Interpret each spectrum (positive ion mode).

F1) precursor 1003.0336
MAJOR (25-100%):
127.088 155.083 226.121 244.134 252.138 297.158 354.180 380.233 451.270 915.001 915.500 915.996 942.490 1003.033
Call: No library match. No formula scored well. Small ions: 127.088 C6H11N2O+. tR 3.0 min.

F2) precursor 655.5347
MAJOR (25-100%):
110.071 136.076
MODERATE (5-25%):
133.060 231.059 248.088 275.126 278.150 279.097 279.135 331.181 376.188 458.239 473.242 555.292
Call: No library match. No formula scored well. tR 3.8 min.

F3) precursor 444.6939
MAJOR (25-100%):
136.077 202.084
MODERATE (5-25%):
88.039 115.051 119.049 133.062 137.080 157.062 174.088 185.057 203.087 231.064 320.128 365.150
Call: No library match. No formula scored well. Small ions: 136.077 C8H10NO+, 88.039 C3H6NO2+. Possible markers: 136.077 (tyrosine immonium). tR 3.0 min.

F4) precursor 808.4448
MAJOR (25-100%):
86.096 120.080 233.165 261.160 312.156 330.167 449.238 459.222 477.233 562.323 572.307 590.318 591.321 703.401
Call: Likely formula C38H61N7O12 ([M+H]+, ion C38H62N7O12+). tR 4.1 min.
Peaks:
86.096 C5H12N+
120.080 C8H10N+
233.165 C14H21N2O+
261.160 C15H21N2O2+
703.401 C35H55N6O9+

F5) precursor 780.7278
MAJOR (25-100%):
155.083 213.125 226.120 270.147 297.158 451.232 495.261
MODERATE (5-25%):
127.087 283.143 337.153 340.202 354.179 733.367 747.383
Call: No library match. No formula scored well. Small ions: 127.087 C6H11N2O+. tR 3.1 min.

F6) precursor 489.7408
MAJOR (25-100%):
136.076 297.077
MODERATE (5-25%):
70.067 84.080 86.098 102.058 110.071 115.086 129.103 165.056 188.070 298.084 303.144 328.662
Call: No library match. No formula scored well. Small ions: 115.086 C5H11N2O+, 84.080 C5H10N+. tR 3.2 min.

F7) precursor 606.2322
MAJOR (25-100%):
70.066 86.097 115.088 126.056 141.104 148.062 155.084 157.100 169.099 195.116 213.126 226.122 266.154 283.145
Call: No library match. No formula scored well. Small ions: 126.056 C6H8NO2+, 86.097 C5H12N+, 70.066 C4H8N+. Possible markers: 86.097 (leucine or isoleucine immonium), 70.066 (proline immonium). tR 3.0 min.

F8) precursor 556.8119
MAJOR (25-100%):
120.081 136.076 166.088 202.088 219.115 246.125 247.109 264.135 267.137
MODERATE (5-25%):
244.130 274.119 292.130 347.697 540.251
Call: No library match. No formula scored well. Small ions: 136.076 C8H10NO+, 120.081 C8H10N+. Possible markers: 136.076 (tyrosine immonium), 120.081 (phenylalanine immonium). tR 3.2 min.

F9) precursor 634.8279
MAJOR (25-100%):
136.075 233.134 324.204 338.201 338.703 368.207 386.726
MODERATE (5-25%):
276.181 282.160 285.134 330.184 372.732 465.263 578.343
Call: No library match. No formula scored well. tR 3.9 min.

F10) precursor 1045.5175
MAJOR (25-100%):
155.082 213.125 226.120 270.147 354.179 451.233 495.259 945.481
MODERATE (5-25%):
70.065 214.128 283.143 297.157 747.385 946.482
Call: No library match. No formula scored well. Small ions: 70.065 C4H8N+. tR 3.1 min.

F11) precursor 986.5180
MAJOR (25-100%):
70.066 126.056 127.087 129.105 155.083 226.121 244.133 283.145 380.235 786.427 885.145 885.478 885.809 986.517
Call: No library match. No formula scored well. Small ions: 127.087 C6H11N2O+, 126.056 C6H8NO2+, 70.066 C4H8N+. Possible markers: 70.066 (proline immonium). tR 2.9 min.

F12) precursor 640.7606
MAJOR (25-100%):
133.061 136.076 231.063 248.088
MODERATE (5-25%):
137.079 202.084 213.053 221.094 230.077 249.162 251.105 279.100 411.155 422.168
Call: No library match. No formula scored well. Small ions: 136.076 C8H10NO+. Possible markers: 136.076 (tyrosine immonium). tR 3.3 min.

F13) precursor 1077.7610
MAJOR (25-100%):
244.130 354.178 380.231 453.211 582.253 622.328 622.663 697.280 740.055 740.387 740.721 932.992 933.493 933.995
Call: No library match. No formula scored well. tR 3.5 min.

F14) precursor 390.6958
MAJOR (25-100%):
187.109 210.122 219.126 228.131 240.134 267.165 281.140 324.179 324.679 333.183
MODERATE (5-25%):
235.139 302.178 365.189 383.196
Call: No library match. No formula scored well. tR 3.7 min.

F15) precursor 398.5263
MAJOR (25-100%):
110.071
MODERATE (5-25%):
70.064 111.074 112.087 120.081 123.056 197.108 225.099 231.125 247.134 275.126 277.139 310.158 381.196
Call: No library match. No formula scored well. Small ions: 120.081 C8H10N+, 70.064 C4H8N+. Possible markers: 120.081 (phenylalanine immonium). tR 3.5 min.

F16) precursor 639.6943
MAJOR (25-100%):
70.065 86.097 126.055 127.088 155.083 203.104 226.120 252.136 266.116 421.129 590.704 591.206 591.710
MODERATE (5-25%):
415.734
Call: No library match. No formula scored well. Small ions: 127.088 C6H11N2O+, 86.097 C5H12N+, 70.065 C4H8N+. Possible markers: 86.097 (leucine or isoleucine immonium), 70.065 (proline immonium). tR 3.0 min.

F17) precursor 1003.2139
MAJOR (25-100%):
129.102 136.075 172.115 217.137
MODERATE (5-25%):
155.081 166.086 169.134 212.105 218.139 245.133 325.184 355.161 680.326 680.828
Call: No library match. No formula scored well. tR 4.2 min.

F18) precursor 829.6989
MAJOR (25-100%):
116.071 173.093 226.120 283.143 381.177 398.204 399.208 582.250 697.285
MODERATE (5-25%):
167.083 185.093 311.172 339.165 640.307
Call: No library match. No formula scored well. Small ions: 116.071 C5H10NO2+. tR 3.6 min.

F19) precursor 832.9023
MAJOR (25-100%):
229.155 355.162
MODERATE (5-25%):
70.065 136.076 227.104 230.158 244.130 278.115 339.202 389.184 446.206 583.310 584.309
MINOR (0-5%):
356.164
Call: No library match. No formula scored well. Small ions: 136.076 C8H10NO+, 70.065 C4H8N+. tR 3.8 min.

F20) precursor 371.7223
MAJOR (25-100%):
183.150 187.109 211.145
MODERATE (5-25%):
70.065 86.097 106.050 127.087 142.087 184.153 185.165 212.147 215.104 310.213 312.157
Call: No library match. No formula scored well. Small ions: 142.087 C7H12NO2+, 106.050 C3H8NO3+, 86.097 C5H12N+, 70.065 C4H8N+. Possible markers: 86.097 (leucine or isoleucine immonium), 70.065 (proline immonium). tR 3.7 min.

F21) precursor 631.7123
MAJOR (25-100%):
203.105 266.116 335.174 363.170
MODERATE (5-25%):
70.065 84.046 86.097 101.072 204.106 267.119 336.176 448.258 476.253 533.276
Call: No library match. No formula scored well. Small ions: 101.072 C4H9N2O+, 86.097 C5H12N+, 70.065 C4H8N+. Possible markers: 70.065 (proline immonium). tR 3.0 min.

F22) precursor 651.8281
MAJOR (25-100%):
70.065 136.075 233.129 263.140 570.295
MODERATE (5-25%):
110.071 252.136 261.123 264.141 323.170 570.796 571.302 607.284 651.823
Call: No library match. No formula scored well. Small ions: 70.065 C4H8N+. Possible markers: 70.065 (proline immonium). tR 4.0 min.

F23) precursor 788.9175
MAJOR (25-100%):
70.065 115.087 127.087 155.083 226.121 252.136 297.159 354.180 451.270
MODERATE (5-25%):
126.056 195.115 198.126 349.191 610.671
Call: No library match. No formula scored well. Small ions: 127.087 C6H11N2O+, 126.056 C6H8NO2+, 115.087 C5H11N2O+, 70.065 C4H8N+. Possible markers: 70.065 (proline immonium). tR 3.0 min.

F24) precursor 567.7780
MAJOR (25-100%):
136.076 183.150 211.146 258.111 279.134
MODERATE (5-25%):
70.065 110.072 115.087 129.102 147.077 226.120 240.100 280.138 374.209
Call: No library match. No formula scored well. Small ions: 136.076 C8H10NO+, 115.087 C5H11N2O+, 70.065 C4H8N+. Possible markers: 136.076 (tyrosine immonium), 70.065 (proline immonium). tR 3.5 min.

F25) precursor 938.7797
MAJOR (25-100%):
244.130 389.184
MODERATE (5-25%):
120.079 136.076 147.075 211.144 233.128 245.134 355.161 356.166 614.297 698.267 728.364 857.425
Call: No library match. No formula scored well. Small ions: 147.075 C5H11N2O3+. tR 4.0 min.

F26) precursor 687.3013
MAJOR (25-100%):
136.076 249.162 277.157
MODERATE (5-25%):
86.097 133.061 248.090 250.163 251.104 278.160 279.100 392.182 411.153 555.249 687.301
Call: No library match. No formula scored well. Small ions: 136.076 C8H10NO+, 86.097 C5H12N+. Possible markers: 136.076 (tyrosine immonium). tR 3.3 min.

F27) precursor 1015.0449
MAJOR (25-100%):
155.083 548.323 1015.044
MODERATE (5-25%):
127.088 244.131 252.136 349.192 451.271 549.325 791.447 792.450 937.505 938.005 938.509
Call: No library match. No formula scored well. Small ions: 127.088 C6H11N2O+. tR 3.0 min.

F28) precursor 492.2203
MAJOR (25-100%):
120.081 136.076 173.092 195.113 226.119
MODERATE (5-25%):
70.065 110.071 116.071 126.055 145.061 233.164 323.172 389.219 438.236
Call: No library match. No formula scored well. Small ions: 145.061 C5H9N2O3+, 120.081 C8H10N+, 116.071 C5H10NO2+, 110.071 C5H8N3+, 70.065 C4H8N+. Possible markers: 120.081 (phenylalanine immonium), 110.071 (histidine immonium), 70.065 (proline immonium). tR 3.6 min.

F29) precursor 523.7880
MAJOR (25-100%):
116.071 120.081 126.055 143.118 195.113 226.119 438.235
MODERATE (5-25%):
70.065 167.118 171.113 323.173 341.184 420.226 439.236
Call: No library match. No formula scored well. Small ions: 120.081 C8H10N+, 116.071 C5H10NO2+, 70.065 C4H8N+. Possible markers: 120.081 (phenylalanine immonium), 70.065 (proline immonium). tR 3.7 min.

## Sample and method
Organism or sample type: Homo sapiens
MS platform: maXis
Sample: material: saliva; time: time point 5; extract: methanol
Study: SEED - Saliva Metabolomics
Keywords: SEED, Saliva
Repository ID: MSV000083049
